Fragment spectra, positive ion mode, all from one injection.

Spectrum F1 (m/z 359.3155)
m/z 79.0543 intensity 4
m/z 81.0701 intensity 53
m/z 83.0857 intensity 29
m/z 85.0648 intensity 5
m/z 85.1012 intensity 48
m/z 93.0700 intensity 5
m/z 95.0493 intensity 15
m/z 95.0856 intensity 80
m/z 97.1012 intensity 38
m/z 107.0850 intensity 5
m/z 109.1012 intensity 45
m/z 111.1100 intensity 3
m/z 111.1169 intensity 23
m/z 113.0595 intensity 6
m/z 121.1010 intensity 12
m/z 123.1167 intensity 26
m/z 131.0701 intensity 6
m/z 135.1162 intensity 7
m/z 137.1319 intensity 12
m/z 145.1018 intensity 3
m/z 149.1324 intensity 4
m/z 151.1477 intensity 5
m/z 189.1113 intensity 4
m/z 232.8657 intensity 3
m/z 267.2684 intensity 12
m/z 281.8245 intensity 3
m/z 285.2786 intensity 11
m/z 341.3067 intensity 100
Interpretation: Probably MG 18:0, C21H42O4, as [M+H]+. RT = 6.8 min.
Annotated peaks: 285.2786: C18H37O2+ loss of C3H6O2; 267.2684: C18H35O+ loss of C3H8O3; 151.1477: C11H19+; 137.1319: C10H17+; 135.1162: C10H15+; 131.0701: C6H11O3+; 123.1167: C9H15+; 121.1010: C9H13+; 113.0595: C6H9O2+; 111.1169: C8H15+; 109.1012: C8H13+; 107.0850: C8H11+; 97.1012: C7H13+; 95.0856: C7H11+; 95.0493: C6H7O+; 93.0700: C7H9+; 85.1012: C6H13+; 85.0648: C5H9O+; 83.0857: C6H11+; 81.0701: C6H9+; 79.0543: C6H7+

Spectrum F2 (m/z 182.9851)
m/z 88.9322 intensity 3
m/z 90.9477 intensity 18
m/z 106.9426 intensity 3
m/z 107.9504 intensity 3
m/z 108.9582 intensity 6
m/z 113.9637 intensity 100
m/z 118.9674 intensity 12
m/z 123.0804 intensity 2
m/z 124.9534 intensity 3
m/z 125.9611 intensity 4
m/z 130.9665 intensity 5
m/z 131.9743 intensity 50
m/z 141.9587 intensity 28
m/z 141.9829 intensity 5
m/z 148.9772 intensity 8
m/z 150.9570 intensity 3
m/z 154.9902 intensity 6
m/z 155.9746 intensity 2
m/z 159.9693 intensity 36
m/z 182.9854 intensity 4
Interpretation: Reads as iron adduct ion (FeC5H7N2O2+). RT = 6.7 min

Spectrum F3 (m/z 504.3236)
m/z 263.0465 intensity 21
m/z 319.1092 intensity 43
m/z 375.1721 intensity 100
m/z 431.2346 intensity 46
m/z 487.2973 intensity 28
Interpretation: [M+NH4]+ of C29H43O4P; best candidate, uncertain: CC(C)(C)c1cc2c(c(C(C)(C)C)c1)OP(=O)(O)Oc1c(cc(C(C)(C)C)cc1C(C)(C)C)C2. RT = 6.5 min.
Annotated peaks: 487.2973: C29H44O4P+ loss of NH3; 431.2346: C25H36O4P+ loss of C4H11N; 375.1721: C21H28O4P+; 319.1092: C17H20O4P+; 263.0465: C13H12O4P+
Structure candidates for C29H43O4P [M+NH4]+, most likely first: CC(C)(C)c1cc2c(c(C(C)(C)C)c1)OP(=O)(O)Oc1c(cc(C(C)(C)C)cc1C(C)(C)C)C2 (63%); something else (37%)

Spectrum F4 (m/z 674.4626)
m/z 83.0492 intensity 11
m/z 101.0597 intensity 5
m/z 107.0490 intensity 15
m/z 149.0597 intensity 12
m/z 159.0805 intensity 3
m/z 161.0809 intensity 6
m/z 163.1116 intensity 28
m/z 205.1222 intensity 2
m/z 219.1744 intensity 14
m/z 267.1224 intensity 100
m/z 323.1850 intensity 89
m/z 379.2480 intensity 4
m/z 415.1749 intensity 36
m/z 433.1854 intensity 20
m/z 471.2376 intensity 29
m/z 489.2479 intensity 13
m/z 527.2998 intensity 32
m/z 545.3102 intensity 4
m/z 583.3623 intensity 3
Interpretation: [M+NH4]+ of C39H60O8, probably CC(C)(C)c1cc(CCC(=O)OCC(CO)(CO)COC(=O)CCc2cc(C(C)(C)C)c(O)c(C(C)(C)C)c2)cc(C(C)(C)C)c1O. RT = 6.4 min.
Annotated peaks: 545.3102: C31H45O8+; 489.2479: C27H37O8+; 433.1854: C23H29O8+; 323.1850: C18H27O5+; 267.1224: C14H19O5+; 219.1744: C15H23O+ (*Cc1cc(C(C)(C)C)c(O)c(C(C)(C)C)c1); 163.1116: C11H15O+; 161.0809: C7H13O4+; 149.0597: C9H9O2+; 107.0490: C7H7O+ hydroxybenzyl; 101.0597: C5H9O2+; 83.0492: C5H7O+
Structure candidates for C39H60O8 [M+NH4]+, most likely first: CC(C)(C)c1cc(CCC(=O)OCC(CO)(CO)COC(=O)CCc2cc(C(C)(C)C)c(O)c(C(C)(C)C)c2)cc(C(C)(C)C)c1O (77%); something else (23%)

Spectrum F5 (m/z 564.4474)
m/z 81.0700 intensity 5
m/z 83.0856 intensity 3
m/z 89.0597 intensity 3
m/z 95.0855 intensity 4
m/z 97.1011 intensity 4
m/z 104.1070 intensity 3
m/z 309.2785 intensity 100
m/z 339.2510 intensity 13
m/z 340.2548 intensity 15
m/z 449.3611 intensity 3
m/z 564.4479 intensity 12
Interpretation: [M+NH4]+ of C30H58O8; probably CCCCCCCCC=CCCCCCCCC(=O)OCCOCCOCCOCCOCCOCCO or a near isomer. RT = 6.8 min.
Annotated peaks: 564.4479: C30H62NO8+ precursor; 309.2785: C20H37O2+; 97.1011: C7H13+; 81.0700: C6H9+
Structure candidates for C30H58O8 [M+NH4]+, most likely first: CCCCCCCCC=CCCCCCCCC(=O)OCCOCCOCCOCCOCCOCCO (74%); something else (26%)

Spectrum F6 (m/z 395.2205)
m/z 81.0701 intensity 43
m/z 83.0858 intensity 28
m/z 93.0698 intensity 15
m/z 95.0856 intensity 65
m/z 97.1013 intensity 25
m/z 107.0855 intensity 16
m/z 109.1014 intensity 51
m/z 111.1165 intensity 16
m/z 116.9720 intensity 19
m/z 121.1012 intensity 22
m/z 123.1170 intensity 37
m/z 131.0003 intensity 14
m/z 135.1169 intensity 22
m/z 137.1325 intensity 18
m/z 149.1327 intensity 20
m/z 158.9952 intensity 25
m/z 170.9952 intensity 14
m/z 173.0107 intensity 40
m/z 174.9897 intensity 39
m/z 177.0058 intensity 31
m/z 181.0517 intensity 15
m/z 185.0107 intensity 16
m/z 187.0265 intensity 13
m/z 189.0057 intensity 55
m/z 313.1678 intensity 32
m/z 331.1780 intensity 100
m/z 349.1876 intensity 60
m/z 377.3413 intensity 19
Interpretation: By mass alone: 149.1327 C11H17+, 137.1325 C10H17+, 135.1169 C10H15+, 123.1170 C9H15+, 121.1012 C9H13+, 111.1165 C8H15+, 109.1014 C8H13+, 107.0855 C8H11+, 97.1013 C7H13+, 95.0856 C7H11+, 93.0698 C7H9+, 83.0858 C6H11+, 81.0701 C6H9+. RT = 6.7 min

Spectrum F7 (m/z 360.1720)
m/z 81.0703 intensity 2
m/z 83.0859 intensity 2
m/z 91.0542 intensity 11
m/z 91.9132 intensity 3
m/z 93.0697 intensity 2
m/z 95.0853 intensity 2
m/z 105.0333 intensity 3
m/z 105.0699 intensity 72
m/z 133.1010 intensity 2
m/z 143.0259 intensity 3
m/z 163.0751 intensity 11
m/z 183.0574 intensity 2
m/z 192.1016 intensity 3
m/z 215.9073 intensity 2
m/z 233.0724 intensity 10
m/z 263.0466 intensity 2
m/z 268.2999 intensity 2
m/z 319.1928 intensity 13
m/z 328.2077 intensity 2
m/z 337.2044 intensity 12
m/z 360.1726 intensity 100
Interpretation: By mass alone: 105.0699 C8H9+, 91.0542 C7H7+. Commonly read as 91.0542 (benzyl or tropylium), though other structures fit. Formula candidates: C20H27NO3P+ (score 0.43, explains 69%); C21H27ClNO2+ (score 0.12, explains 69%). RT = 6.4 min

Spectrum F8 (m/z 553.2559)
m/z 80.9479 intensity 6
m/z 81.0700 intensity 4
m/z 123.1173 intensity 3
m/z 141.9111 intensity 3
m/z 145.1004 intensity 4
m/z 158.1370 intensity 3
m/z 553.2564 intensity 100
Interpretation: Best ion formula, uncertain: C34H34N4NaO2+. Another ion of the same compound would help confirm this. RT = 6.5 min

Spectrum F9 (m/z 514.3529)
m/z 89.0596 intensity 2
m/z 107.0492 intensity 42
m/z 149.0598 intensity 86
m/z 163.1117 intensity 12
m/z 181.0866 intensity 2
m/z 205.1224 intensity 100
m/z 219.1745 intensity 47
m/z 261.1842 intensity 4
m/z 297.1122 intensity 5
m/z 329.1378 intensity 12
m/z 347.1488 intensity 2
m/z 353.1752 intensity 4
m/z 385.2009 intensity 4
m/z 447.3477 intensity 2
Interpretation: Likely formula C31H44O5 ([M+NH4]+, ion C31H48NO5+). RT = 6.7 min.
Annotated peaks: 385.2009: C23H29O5+; 329.1378: C19H21O5+; 219.1745: C15H23O+; 205.1224: C13H17O2+; 163.1117: C11H15O+; 149.0598: C9H9O2+; 107.0492: C7H7O+
Structure candidates for C31H44O5 [M+NH4]+, most likely first: Cc1cc(CCC(=O)O)cc(C(C)(C)C)c1OC(=O)CCc1cc(C(C)(C)C)c(O)c(C(C)(C)C)c1 (15%); something else (85%)

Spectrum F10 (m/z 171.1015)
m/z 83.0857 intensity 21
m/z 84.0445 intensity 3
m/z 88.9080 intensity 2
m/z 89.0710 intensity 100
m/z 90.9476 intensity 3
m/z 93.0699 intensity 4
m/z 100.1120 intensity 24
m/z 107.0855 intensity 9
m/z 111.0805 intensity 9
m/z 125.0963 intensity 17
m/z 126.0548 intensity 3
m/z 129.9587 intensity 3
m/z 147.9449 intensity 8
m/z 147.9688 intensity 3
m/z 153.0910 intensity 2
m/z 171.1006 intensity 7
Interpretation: Composition C9H15O3+; not identified further. A better scan would help confirm this. RT = 6.6 min

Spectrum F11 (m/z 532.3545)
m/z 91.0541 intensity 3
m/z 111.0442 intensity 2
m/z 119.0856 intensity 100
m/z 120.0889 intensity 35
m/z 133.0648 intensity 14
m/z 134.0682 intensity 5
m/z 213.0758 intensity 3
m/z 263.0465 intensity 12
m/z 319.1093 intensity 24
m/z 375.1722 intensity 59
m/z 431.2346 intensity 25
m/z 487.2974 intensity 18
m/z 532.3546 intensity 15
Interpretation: Neutral losses: C2H7N to 487.2974. By mass alone: 119.0856 C9H11+. RT = 6.5 min

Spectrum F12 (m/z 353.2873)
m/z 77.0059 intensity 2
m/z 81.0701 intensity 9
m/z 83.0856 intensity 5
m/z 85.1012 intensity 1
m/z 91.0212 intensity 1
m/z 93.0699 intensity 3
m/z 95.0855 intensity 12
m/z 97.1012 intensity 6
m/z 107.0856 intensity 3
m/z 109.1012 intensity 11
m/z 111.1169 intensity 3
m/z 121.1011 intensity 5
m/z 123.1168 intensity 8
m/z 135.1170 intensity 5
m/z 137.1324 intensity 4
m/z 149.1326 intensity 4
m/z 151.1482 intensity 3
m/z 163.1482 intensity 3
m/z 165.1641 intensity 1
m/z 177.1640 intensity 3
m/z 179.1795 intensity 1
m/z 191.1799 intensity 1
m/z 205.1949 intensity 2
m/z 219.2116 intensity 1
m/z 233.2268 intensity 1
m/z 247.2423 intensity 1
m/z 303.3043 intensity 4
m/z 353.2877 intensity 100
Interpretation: By mass alone: 165.1641 C12H21+, 163.1482 C12H19+, 151.1482 C11H19+, 149.1326 C11H17+, 137.1324 C10H17+, 135.1170 C10H15+, 123.1168 C9H15+, 121.1011 C9H13+, 111.1169 C8H15+, 109.1012 C8H13+, 107.0856 C8H11+, 97.1012 C7H13+, 95.0855 C7H11+, 93.0699 C7H9+, 85.1012 C6H13+, 83.0856 C6H11+, 81.0701 C6H9+. Formula candidates: C22H41OS+ (score 0.30, explains 100%). RT = 6.8 min

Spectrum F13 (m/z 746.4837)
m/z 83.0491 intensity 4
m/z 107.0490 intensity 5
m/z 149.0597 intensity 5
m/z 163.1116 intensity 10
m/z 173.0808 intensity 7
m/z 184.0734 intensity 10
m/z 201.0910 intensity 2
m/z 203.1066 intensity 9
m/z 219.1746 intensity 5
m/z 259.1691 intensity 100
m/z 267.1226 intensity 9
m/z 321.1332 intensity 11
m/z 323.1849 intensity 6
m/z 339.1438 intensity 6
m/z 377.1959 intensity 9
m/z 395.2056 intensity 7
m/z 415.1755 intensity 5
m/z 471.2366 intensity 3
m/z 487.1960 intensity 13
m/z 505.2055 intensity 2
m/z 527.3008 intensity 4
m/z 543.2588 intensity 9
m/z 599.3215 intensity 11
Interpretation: Likely formula C42H64O10 ([M+NH4]+, ion C42H68NO10+). Likely class: Benzene and substituted derivatives. RT = 6.4 min.
Annotated peaks: 527.3008: C31H43O7+; 415.1755: C23H27O7+; 395.2056: C21H31O7+; 377.1959: C21H29O6+; 339.1438: C17H23O7+; 323.1849: C18H27O5+; 321.1332: C17H21O6+; 267.1226: C14H19O5+; 259.1691: C17H23O2+; 219.1746: C15H23O+; 203.1066: C13H15O2+; 184.0734: C9H12O4+•; 173.0808: C8H13O4+; 163.1116: C11H15O+; 149.0597: C9H9O2+; 107.0490: C7H7O+; 83.0491: C5H7O+
Structure candidates for C42H64O10 [M+NH4]+, most likely first: CC(C)(C)c1cc(CCC(=O)OCC(CO)(COC(=O)CCO)COC(=O)CCc2cc(C(C)(C)C)c(O)c(C(C)(C)C)c2)cc(C(C)(C)C)c1O (in silico) (6%); CC(C)(C)c1cc(CCC(=O)OCC(CO)(COCCC(=O)O)COC(=O)CCc2cc(C(C)(C)C)c(O)c(C(C)(C)C)c2)cc(C(C)(C)C)c1O (in silico) (6%); something else (88%)

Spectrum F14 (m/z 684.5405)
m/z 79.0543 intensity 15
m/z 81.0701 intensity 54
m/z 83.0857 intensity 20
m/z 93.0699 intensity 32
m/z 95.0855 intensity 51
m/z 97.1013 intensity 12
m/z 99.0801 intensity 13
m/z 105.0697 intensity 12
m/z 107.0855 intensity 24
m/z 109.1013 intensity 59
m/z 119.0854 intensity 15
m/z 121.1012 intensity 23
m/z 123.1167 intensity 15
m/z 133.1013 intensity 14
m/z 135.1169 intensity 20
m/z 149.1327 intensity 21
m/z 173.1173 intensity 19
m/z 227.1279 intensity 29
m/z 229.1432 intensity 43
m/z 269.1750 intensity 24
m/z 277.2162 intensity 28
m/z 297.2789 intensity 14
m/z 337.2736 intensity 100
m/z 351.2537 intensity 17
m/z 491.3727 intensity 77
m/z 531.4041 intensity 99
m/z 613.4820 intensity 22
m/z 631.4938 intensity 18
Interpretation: By mass alone: 173.1173 C9H17O3+, 149.1327 C11H17+, 135.1169 C10H15+, 133.1013 C10H13+, 123.1167 C9H15+, 121.1012 C9H13+, 119.0854 C9H11+, 109.1013 C8H13+, 107.0855 C8H11+, 105.0697 C8H9+, 97.1013 C7H13+, 95.0855 C7H11+, 93.0699 C7H9+, 83.0857 C6H11+, 81.0701 C6H9+, 79.0543 C6H7+. RT = 6.8 min

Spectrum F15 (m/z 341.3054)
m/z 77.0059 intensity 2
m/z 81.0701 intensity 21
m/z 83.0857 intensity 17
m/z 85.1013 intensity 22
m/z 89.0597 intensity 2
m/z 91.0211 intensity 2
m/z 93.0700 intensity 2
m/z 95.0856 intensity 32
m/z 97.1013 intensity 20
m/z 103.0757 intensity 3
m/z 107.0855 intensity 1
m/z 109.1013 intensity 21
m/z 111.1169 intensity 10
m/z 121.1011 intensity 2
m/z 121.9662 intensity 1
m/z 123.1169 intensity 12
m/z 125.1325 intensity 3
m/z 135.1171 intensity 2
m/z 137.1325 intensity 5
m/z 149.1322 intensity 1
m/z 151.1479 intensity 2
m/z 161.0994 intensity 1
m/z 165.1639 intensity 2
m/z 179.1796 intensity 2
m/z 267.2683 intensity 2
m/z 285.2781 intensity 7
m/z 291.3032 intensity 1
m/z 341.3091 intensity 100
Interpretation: Formula candidates: C21H41O3+ (score 0.69, explains 95%). Assuming C21H41O3+: fragment formulas: 285.2781 C18H37O2+, 267.2683 C18H35O+, 179.1796 C13H23+, 165.1639 C12H21+, 151.1479 C11H19+, 137.1325 C10H17+, 135.1171 C10H15+, 125.1325 C9H17+, 123.1169 C9H15+, 121.1011 C9H13+, 111.1169 C8H15+, 109.1013 C8H13+, 107.0855 C8H11+, 103.0757 C5H11O2+, 97.1013 C7H13+, 95.0856 C7H11+, 93.0700 C7H9+, 85.1013 C6H13+, 83.0857 C6H11+, 81.0701 C6H9+. RT = 6.8 min

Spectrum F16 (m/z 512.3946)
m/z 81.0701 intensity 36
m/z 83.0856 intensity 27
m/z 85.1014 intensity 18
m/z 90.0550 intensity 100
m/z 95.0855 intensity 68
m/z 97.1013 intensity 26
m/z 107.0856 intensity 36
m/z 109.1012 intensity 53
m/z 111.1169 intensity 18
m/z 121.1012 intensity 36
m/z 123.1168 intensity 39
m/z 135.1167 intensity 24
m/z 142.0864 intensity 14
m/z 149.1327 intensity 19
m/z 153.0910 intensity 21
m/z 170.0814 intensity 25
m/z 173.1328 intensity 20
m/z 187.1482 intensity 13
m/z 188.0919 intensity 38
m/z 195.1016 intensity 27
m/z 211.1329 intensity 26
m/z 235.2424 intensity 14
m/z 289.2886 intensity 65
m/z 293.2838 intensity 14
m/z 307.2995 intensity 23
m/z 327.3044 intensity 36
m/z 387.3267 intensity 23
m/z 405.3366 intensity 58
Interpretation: Best ion formula, uncertain: C29H54NO6+. RT = 6.7 min.
Annotated peaks: 405.3366: C26H45O3+; 387.3267: C26H43O2+; 307.2995: C21H39O+; 293.2838: C20H37O+; 289.2886: C21H37+; 235.2424: C17H31+; 211.1329: C12H19O3+; 195.1016: C11H15O3+; 188.0919: C8H14NO4+; 187.1482: C14H19+; 173.1328: C13H17+; 170.0814: C8H12NO3+; 153.0910: C9H13O2+; 149.1327: C11H17+; 142.0864: C7H12NO2+; 135.1167: C10H15+; 123.1168: C9H15+; 121.1012: C9H13+; 111.1169: C8H15+; 109.1012: C8H13+; 107.0856: C8H11+; 97.1013: C7H13+; 95.0855: C7H11+; 90.0550: C3H8NO2+; 85.1014: C6H13+; 83.0856: C6H11+; 81.0701: C6H9+

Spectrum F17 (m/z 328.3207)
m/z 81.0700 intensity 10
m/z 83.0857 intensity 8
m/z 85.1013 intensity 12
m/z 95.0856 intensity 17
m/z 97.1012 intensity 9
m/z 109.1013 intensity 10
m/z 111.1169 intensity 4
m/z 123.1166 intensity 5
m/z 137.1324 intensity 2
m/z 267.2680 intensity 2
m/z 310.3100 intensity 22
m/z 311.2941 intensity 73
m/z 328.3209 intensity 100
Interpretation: [M+H]+ of C20H41NO2; probably NAE 18:0, CCCCCCCCCCCCCCCCCC(=O)NCCO or a near isomer. Likely class: Organonitrogen compounds. RT = 6.5 min.
Annotated peaks: 328.3209: C20H42NO2+ precursor; 311.2941: C20H39O2+ loss of NH3; 310.3100: C20H40NO+ loss of H2O; 123.1166: C9H15+; 111.1169: C8H15+; 109.1013: C8H13+; 97.1012: C7H13+; 95.0856: C7H11+; 85.1013: C6H13+; 83.0857: C6H11+; 81.0700: C6H9+
Structure candidates for C20H41NO2 [M+H]+, most likely first: NAE 18:0, CCCCCCCCCCCCCCCCCC(=O)NCCO (82%); something else (18%)

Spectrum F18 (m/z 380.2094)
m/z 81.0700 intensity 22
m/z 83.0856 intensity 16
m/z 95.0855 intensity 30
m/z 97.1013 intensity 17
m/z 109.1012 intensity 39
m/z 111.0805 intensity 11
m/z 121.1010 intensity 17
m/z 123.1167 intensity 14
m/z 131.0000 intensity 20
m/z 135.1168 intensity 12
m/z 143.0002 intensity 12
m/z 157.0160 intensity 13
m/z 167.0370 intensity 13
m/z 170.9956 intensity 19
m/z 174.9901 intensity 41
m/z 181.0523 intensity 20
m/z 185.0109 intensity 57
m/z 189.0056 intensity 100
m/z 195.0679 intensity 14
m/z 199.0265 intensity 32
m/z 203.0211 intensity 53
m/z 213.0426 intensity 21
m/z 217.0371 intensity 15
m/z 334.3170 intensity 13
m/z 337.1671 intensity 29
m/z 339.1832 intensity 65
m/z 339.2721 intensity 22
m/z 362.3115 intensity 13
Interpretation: Reads as metal adduct ion. A better scan would help confirm this. RT = 6.8 min

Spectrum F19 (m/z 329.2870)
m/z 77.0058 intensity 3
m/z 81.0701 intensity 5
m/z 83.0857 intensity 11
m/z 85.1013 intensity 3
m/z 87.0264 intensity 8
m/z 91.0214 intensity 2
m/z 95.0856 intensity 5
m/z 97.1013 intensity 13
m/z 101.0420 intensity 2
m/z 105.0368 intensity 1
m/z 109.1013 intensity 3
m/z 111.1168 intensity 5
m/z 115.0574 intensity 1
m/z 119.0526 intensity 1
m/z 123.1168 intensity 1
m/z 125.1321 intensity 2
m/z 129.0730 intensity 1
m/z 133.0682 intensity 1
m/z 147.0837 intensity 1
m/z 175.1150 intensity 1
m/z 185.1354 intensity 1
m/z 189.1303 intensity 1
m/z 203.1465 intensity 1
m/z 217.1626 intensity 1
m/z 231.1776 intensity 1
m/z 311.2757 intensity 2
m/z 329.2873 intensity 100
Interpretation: Likely formula C20H40OS ([M+H]+, ion C20H41OS+). RT = 7.0 min.
Annotated peaks: 329.2873: C20H41OS+ precursor; 311.2757: C20H39S+ loss of H2O; 231.1776: C13H27OS+ loss of C7H14; 217.1626: C12H25OS+; 203.1465: C11H23OS+; 189.1303: C10H21OS+; 185.1354: C11H21S+; 175.1150: C9H19OS+; 147.0837: C7H15OS+; 133.0682: C6H13OS+; 129.0730: C7H13S+; 125.1321: C9H17+; 123.1168: C9H15+; 119.0526: C5H11OS+; 115.0574: C6H11S+; 111.1168: C8H15+; 109.1013: C8H13+; 105.0368: C4H9OS+; 101.0420: C5H9S+; 97.1013: C7H13+; 95.0856: C7H11+; 91.0214: C3H7OS+; 87.0264: C4H7S+; 85.1013: C6H13+; 83.0857: C6H11+; 81.0701: C6H9+; 77.0058: C2H5OS+

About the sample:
Source: Homo sapiens
MS platform: Q Exactive
Study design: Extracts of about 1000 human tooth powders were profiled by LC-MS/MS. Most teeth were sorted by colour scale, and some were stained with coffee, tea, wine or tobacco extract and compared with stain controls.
Extract: methanol-water (1:1)
Clinical group: no disease reported
Method: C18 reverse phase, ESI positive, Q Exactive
Material: tooth powder
Dataset: phase2 1000 teeth
Keywords: Teeth, Stains
